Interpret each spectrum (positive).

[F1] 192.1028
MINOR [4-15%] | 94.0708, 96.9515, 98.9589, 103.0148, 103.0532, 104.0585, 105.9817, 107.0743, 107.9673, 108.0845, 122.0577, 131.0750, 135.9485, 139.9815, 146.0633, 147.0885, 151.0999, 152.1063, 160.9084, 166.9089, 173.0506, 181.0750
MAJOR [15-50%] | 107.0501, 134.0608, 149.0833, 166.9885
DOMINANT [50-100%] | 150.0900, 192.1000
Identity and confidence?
Ion formula probably C11H14NO2+. Retention 149 s.

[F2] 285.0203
TRACE [0-4%] | 74.0472, 106.0937, 111.1230, 135.1184, 156.0863, 161.1301, 166.9522, 191.9703, 195.1756, 201.9254, 203.0512, 227.1452, 227.8827, 235.8275, 237.8958, 243.9302, 250.0718
MINOR [4-15%] | 109.0474, 132.0124 [C4H6NO2S+], 153.9675, 157.0148, 158.0052, 209.1320, 219.0513
MAJOR [15-50%] | 92.0508 [C6H6N+ (piece *c1ccc(N)cc1)], 130.0158 [C4H5ClN3+ (piece *Nc1ccc(Cl)nn1)]
DOMINANT [50-100%] | 108.0460, 156.0110 [C6H6NO2S+ (piece *S(=O)(=O)c1ccc(N)cc1)]
Annotation?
Likely Sulfachloropyridazine, Nc1ccc(S(=O)(=O)Nc2ccc(Cl)nn2)cc1 (C10H9ClN4O2S, [M+H]+). Retention 213 s.
Candidates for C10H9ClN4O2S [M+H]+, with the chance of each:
  Sulfachloropyridazine, Nc1ccc(S(=O)(=O)Nc2ccc(Cl)nn2)cc1 (0.80)
  Sulfaclozine, Nc1ccc(S(=O)(=O)Nc2cncc(Cl)n2)cc1 (0.05)
  other (0.15)

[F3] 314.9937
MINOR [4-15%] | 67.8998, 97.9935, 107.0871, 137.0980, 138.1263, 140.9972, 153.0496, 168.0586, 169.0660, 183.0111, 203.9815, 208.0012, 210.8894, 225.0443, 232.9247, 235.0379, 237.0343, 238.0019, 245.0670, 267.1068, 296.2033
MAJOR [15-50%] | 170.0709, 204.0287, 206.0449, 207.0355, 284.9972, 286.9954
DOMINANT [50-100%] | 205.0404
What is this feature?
Neutral losses: SO3 to 235.0379. Fragments with one fitting formula: 107.0871 C8H11+. Formula: undetermined. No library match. Retention 257 s.

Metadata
Organism: Homo sapiens
Instrument: maXis
Sample: a blank or control run
Study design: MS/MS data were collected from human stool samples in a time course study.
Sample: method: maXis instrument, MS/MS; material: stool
Study: Human Stool Study from Human Stool
Accession: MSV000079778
